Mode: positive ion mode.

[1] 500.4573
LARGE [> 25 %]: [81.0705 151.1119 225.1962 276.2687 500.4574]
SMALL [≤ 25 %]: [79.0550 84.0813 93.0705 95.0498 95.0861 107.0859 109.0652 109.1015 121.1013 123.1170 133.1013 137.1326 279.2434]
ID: C32H58N3O+; most likely C32H57N3O as [M+H]+. No structure assigned. Estimated probability 0.79. tR 7.2 min.
Fragment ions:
- 79.0550 C6H7+
- 81.0705 C6H9+
- 84.0813 C5H10N+
- 93.0705 C7H9+
- 95.0498 C6H7O+
- 95.0861 C7H11+
- 107.0859 C8H11+
- 109.0652 C7H9O+
- 109.1015 C8H13+
- 123.1170 C9H15+
- 137.1326 C10H17+
- 151.1119 C10H15O+
- 225.1962 C13H25N2O+
- 276.2687 C19H34N+
- 279.2434 C17H31N2O+
- 500.4574 C32H58N3O+ precursor

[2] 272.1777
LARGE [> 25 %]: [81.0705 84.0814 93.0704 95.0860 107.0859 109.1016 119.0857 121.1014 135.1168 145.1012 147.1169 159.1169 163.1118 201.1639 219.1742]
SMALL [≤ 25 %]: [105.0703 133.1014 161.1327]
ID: By mass alone: 163.1118 C11H15O+, 161.1327 C12H17+, 159.1169 C12H15+, 147.1169 C11H15+, 145.1012 C11H13+, 135.1168 C10H15+, 119.0857 C9H11+, 109.1016 C8H13+, 107.0859 C8H11+, 105.0703 C8H9+, 95.0860 C7H11+, 93.0704 C7H9+, 84.0814 C5H10N+, 81.0705 C6H9+. Possible markers: 84.0814 (lysine or pipecolate immonium). Formula candidates: C14H27NO2P+ (90% of fragment height). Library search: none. tR 7.2 min.

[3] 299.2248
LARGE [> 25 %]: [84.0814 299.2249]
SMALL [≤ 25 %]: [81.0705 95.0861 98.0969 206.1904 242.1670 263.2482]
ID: Neutral losses: HCl to 263.2482. By mass alone: 98.0969 C6H12N+, 84.0814 C5H10N+. Possible markers: 84.0814 (lysine or pipecolate immonium). Formula candidates: C17H32ClN2+ (89% of fragment height). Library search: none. tR 7.3 min.

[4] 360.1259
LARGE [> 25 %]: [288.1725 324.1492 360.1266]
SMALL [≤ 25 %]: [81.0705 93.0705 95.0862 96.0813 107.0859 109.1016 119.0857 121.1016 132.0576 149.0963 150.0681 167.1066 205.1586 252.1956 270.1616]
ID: Neutral losses: HCl to 324.1492. By mass alone: 149.0963 C10H13O+, 119.0857 C9H11+, 109.1016 C8H13+, 107.0859 C8H11+, 96.0813 C6H10N+, 95.0862 C7H11+, 93.0705 C7H9+, 81.0705 C6H9+. No formula scored well. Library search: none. tR 7.3 min.

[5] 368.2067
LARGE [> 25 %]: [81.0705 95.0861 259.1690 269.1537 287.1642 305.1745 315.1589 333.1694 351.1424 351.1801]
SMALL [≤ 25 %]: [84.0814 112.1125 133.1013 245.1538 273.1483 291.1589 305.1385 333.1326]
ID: Composition C19H30NO6+; not identified further. Estimated probability 1.00. tR 7.3 min.
Fragment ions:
- 81.0705 C6H9+
- 95.0861 C7H11+
- 245.1538 C16H21O2+ loss of C3H9NO4
- 269.1537 C18H21O2+ loss of CH9NO4
- 273.1483 C17H21O3+ loss of C2H9NO3
- 287.1642 C18H23O3+ loss of CH7NO3
- 291.1589 C17H23O4+ loss of C2H7NO2
- 305.1385 C17H21O5+ loss of C2H9NO
- 351.1801 C19H27O6+ loss of NH3

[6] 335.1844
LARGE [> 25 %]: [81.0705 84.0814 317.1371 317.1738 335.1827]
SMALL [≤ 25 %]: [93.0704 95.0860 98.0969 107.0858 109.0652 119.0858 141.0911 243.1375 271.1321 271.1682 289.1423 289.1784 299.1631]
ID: Neutral losses: H2O to 317.1738, 2 H2O to 299.1631, C2H6O to 289.1423, CH2O2 + H2O to 271.1682. By mass alone: 141.0911 C8H13O2+, 119.0858 C9H11+, 109.0652 C7H9O+, 107.0858 C8H11+, 98.0969 C6H12N+, 95.0860 C7H11+, 93.0704 C7H9+, 84.0814 C5H10N+, 81.0705 C6H9+. Possible markers: 84.0814 (lysine or pipecolate immonium). No formula scored well. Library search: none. tR 7.3 min.

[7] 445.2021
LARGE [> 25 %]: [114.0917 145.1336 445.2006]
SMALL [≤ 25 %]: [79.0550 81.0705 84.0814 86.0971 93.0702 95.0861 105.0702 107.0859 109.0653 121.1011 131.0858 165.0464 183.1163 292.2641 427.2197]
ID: By mass alone: 145.1336 C7H17N2O+, 131.0858 C10H11+, 114.0917 C6H12NO+, 109.0653 C7H9O+, 107.0859 C8H11+, 105.0702 C8H9+, 95.0861 C7H11+, 93.0702 C7H9+, 86.0971 C5H12N+, 84.0814 C5H10N+, 81.0705 C6H9+, 79.0550 C6H7+. Possible markers: 86.0971 (leucine or isoleucine immonium). Formula candidates: C29H25N4O+ (84% of fragment height). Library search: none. tR 7.3 min.

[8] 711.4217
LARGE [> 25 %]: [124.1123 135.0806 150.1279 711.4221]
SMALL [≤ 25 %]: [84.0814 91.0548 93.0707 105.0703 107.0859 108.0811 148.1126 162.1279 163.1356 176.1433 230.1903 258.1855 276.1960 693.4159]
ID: By mass alone: 162.1279 C11H16N+, 150.1279 C10H16N+, 135.0806 C9H11O+, 124.1123 C8H14N+, 107.0859 C8H11+. Formula candidates: C40H59N2O9+ (94% of fragment height). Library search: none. tR 7.3 min.

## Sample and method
Source given for the study: environmental samples
Instrument: Q Exactive
Preparation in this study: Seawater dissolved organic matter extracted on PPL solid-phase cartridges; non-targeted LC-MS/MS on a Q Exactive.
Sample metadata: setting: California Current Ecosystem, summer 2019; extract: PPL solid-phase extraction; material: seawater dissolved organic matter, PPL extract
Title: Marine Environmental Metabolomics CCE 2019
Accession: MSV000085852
